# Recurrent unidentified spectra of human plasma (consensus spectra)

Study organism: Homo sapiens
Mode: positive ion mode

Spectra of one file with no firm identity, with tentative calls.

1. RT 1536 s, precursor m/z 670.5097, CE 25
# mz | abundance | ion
284.266 | 9 | 
283.263 | 100 | C18H35O2+
177.112 | 3 | 
133.085 | 12 | C6H13O3+
89.059 | 12 | C4H9O2+
Annotation: [M+NH4]+ of C34H68O11; probably CCCCCCCCCCCCCCCC(=O)OCCOCCOCCOCCOCCOCCOCCOCCOCCO or a near isomer. Likely class: Fatty Acyls. Estimated probability 0.71.
Structure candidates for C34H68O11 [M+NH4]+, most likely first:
CCCCCCCCCCCCCCCC(=O)OCCOCCOCCOCCOCCOCCOCCOCCOCCO (0.71)
not listed (0.29)

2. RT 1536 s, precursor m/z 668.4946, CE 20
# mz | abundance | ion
668.495 | 5 | C34H70NO11+ (precursor)
215.164 | 2 | 
200.173 | 5 | 
199.169 | 99 | C12H23O2+
184.073 | 4 | 
172.141 | 5 | 
171.138 | 100 | C10H19O2+
Annotation: Tentatively CCCCCCCCCC(=O)OCCOCCOCCOCCOCCOCCOCCOCCOC(=O)CCCCCCC (C34H66O11, [M+NH4]+). Estimated probability 0.51.
Structure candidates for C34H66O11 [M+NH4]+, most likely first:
CCCCCCCCCC(=O)OCCOCCOCCOCCOCCOCCOCCOCCOC(=O)CCCCCCC (0.51)
CCCCCCCCCC(=O)OCCOCCOCCOCCOCCOCCOCCOCCOC(=O)C(CC)CCCC (0.18)
not listed (0.31)

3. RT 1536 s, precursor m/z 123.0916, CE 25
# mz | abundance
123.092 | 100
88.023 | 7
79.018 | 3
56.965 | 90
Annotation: Tentative composition C7H11N2+. This spectrum alone may not be enough to confirm it.
